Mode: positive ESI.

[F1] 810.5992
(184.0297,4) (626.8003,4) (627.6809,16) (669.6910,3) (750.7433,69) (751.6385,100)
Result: The ion is C46H85NO8P+. A better scan would help confirm this. Observed at 64.0 min.

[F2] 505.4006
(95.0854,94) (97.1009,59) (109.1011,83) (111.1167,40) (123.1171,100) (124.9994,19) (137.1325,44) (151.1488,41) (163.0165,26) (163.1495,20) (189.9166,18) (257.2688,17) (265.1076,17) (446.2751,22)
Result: Small ions: 151.1488 C11H19+, 137.1325 C10H17+, 123.1171 C9H15+, 111.1167 C8H15+, 109.1011 C8H13+, 97.1009 C7H13+, 95.0854 C7H11+. Observed at 64.1 min.

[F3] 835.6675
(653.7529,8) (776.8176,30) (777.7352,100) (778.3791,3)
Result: The ion is C47H93N2NaO6P+. A better scan would help confirm this. Some main peaks are unassigned, so the spectrum may be mixed. Observed at 64.2 min.

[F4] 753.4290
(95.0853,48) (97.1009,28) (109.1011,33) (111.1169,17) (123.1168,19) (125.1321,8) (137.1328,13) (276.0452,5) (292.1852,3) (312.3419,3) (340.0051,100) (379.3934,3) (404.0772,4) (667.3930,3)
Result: Small ions: 137.1328 C10H17+, 125.1321 C9H17+, 123.1168 C9H15+, 111.1169 C8H15+, 109.1011 C8H13+, 97.1009 C7H13+, 95.0853 C7H11+. Observed at 64.2 min.

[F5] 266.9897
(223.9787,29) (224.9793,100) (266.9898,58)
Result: Reads as inorganic or metal-containing ion. (p = 0.80). Observed at 64.6 min.

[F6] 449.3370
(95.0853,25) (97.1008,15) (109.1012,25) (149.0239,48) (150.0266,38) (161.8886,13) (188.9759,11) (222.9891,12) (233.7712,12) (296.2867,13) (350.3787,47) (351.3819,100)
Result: Small ions: 109.1012 C8H13+, 97.1008 C7H13+, 95.0853 C7H11+. Observed at 64.6 min.

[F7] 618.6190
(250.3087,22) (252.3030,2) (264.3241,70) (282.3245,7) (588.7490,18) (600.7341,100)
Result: The ion is C41H80NO2+. A better scan would help confirm this. Some main peaks are unassigned, so the spectrum may be mixed. Observed at 64.8 min.

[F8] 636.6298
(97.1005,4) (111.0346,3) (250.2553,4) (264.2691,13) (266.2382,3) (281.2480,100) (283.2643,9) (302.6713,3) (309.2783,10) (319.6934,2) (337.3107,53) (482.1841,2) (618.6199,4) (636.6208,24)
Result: Likely the lipid Cer 41:1;O2 (C41H81NO3, [M+H]+). (p = 0.86). Observed at 64.9 min.
Assigned peaks: 97.1005 C7H13+ | 264.2691 C18H34N+ | 281.2480 C18H33O2+ | 283.2643 C18H35O2+ | 309.2783 C20H37O2+ | 337.3107 C22H41O2+

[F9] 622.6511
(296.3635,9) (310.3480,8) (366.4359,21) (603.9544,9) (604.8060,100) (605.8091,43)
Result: The ion is C41H84NO2+. A better scan would help confirm this. Observed at 65.0 min.

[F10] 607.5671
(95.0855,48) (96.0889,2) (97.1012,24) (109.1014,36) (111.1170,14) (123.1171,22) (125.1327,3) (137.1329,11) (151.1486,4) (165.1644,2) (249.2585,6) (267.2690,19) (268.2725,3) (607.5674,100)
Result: The ion is C39H75O4+. Likely class: Glycerolipids. (p = 1.00). Observed at 65.2 min.
Assigned peaks: 95.0855 C7H11+ | 97.1012 C7H13+ | 109.1014 C8H13+ | 111.1170 C8H15+ | 123.1171 C9H15+ | 125.1327 C9H17+ | 137.1329 C10H17+ | 151.1486 C11H19+ | 165.1644 C12H21+ | 249.2585 C18H33+ | 267.2690 C18H35O+ | 607.5674 precursor

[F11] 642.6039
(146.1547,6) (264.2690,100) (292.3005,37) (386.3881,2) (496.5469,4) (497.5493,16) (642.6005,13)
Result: Likely the lipid Cer 39:0;O4 (C39H79NO5, [M+H]+). (p = 0.84). Observed at 65.2 min.
Assigned peaks: 146.1547 C8H20NO+ | 264.2690 C18H34N+ | 292.3005 C20H38N+ | 642.6005 precursor

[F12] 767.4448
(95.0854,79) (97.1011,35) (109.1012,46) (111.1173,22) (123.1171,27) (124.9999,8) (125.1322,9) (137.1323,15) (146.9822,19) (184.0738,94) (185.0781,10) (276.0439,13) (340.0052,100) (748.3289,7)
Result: Small ions: 137.1323 C10H17+, 125.1322 C9H17+, 123.1171 C9H15+, 111.1173 C8H15+, 109.1012 C8H13+, 97.1011 C7H13+, 95.0854 C7H11+. Observed at 65.2 min.

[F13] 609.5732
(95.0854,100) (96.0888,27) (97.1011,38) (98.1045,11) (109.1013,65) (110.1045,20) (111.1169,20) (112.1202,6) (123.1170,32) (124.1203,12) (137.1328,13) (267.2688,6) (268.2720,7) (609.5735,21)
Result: Ion formula probably C39H75O4+. What was isolated is the M+2 isotope of that ion. (p = 0.74). Observed at 65.3 min.

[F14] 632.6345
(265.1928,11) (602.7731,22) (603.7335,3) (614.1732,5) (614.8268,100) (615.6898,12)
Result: Reads as inorganic or metal-containing ion. (p = 0.65). Observed at 65.6 min.

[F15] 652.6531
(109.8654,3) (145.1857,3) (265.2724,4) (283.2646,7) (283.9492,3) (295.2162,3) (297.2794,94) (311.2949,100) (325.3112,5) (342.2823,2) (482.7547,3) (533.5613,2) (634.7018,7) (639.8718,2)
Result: Ion formula probably C42H84NO3+. What was isolated is the M+2 isotope of that ion. (p = 0.50). Observed at 65.7 min.

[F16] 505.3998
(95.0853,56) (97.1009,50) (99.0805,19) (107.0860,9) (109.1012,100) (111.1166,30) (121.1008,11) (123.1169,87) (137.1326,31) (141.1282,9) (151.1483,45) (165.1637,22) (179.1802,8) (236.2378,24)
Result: Candidate ion formulas, none certain: C30H53N2O4+ (score 0.67, explains 89%). Top candidate: [M+H]+ of C30H52N2O4. Under C30H53N2O4+: main product ions: 236.2378 C16H30N+, 179.1802 C13H23+, 165.1637 C12H21+, 151.1483 C11H19+, 141.1282 C9H17O+, 137.1326 C10H17+, 123.1169 C9H15+, 121.1008 C9H13+, 111.1166 C8H15+, 109.1012 C8H13+, 107.0860 C8H11+, 99.0805 C6H11O+, 97.1009 C7H13+, 95.0853 C7H11+. Observed at 65.8 min.

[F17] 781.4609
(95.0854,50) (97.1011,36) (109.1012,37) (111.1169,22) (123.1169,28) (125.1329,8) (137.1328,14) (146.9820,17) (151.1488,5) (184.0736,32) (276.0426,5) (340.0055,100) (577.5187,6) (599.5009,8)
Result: Small ions: 151.1488 C11H19+, 137.1328 C10H17+, 125.1329 C9H17+, 123.1169 C9H15+, 111.1169 C8H15+, 109.1012 C8H13+, 97.1011 C7H13+, 95.0854 C7H11+. Observed at 65.9 min.

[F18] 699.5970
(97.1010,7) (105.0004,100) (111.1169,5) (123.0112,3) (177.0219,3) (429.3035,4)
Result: Ion formula probably C42H83O5S+. (p = 0.58). Observed at 66.1 min.
Candidates for C42H82O5S [M+H]+, with the chance of each: octadecyl 3-(3-octadecoxy-3-oxopropyl)sulfinylpropanoate, CCCCCCCCCCCCCCCCCCOC(=O)CCS(=O)CCC(=O)OCCCCCCCCCCCCCCCCCC 0.23 | CC(C)CCCCCCCCCCCCCCCOC(=O)CC[S+]([O-])CCC(=O)OCCCCCCCCCCCCCCCC(C)C (in silico) 0.03 | other 0.74
Assigned peaks: 97.1010 C7H13+ | 105.0004 C3H5O2S+ | 111.1169 C8H15+

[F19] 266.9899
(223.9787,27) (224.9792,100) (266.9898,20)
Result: Reads as inorganic or metal-containing ion. (p = 0.80). Observed at 66.3 min.

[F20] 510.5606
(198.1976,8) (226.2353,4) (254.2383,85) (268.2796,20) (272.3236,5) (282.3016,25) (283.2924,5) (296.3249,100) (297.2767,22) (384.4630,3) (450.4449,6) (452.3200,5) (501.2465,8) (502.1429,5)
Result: The ion is C34H72NO+. A better scan would help confirm this. Some main peaks are unassigned, so the spectrum may be mixed. Observed at 66.5 min.

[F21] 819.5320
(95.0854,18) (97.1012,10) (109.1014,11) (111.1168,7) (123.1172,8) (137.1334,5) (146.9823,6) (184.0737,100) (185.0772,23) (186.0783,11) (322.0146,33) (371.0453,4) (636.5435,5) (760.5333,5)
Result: Small ions: 123.1172 C9H15+, 111.1168 C8H15+, 109.1014 C8H13+, 97.1012 C7H13+, 95.0854 C7H11+. Observed at 66.8 min.

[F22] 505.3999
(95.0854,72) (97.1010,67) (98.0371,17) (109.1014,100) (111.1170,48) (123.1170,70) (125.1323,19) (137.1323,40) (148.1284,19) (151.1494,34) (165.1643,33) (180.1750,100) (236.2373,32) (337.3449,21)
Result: Ion formula probably C30H53N2O4+. A better scan would help confirm this. (p = 0.79). Observed at 66.9 min.
Assigned peaks: 95.0854 C7H11+ | 97.1010 C7H13+ | 109.1014 C8H13+ | 111.1170 C8H15+ | 123.1170 C9H15+ | 125.1323 C9H17+ | 137.1323 C10H17+ | 165.1643 C12H21+ | 180.1750 C12H22N+ | 236.2373 C16H30N+

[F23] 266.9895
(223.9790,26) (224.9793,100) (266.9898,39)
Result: Reads as inorganic or metal-containing ion. (p = 0.80). Observed at 67.3 min.

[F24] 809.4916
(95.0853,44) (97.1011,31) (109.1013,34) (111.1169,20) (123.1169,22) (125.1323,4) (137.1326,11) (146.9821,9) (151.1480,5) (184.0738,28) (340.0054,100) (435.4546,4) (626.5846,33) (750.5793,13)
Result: Small ions: 137.1326 C10H17+, 123.1169 C9H15+, 111.1169 C8H15+, 109.1013 C8H13+, 97.1011 C7H13+, 95.0853 C7H11+. Observed at 67.4 min.

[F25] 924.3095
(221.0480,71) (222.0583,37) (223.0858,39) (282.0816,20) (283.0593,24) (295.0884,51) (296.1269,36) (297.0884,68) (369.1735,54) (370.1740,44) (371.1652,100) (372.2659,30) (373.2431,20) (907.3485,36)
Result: Reads as siloxane background ion. A better scan would help confirm this. (p = 0.93). Observed at 67.5 min.

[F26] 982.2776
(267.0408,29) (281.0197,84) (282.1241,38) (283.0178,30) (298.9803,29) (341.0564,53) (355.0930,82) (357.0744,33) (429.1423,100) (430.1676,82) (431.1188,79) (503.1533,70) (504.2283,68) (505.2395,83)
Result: Reads as siloxane background ion. A better scan would help confirm this. (p = 0.93). Observed at 67.5 min.

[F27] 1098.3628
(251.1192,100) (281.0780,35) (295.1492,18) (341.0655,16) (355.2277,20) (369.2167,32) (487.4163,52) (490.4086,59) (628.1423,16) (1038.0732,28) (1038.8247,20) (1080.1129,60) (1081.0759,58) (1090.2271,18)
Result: Reads as siloxane background ion. A better scan would help confirm this. (p = 0.93). Observed at 68.1 min.

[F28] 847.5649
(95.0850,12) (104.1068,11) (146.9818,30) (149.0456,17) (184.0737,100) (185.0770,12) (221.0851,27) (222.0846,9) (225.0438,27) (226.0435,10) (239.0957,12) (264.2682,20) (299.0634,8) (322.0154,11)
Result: Small ions: 104.1068 C5H14NO+, 95.0850 C7H11+. Observed at 68.2 min.

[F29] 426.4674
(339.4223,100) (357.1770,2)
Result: Ion formula probably C28H60NO+. Some main peaks are unassigned, so the spectrum may be mixed. Observed at 68.3 min.

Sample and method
Source: Homo sapiens
Acquired on: LTQ Orbitrap Velos
Time: 12 h
Treatment: icMERS-CoV infection
Method: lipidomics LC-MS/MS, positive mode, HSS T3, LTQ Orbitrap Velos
Material: primary lung fibroblasts
Data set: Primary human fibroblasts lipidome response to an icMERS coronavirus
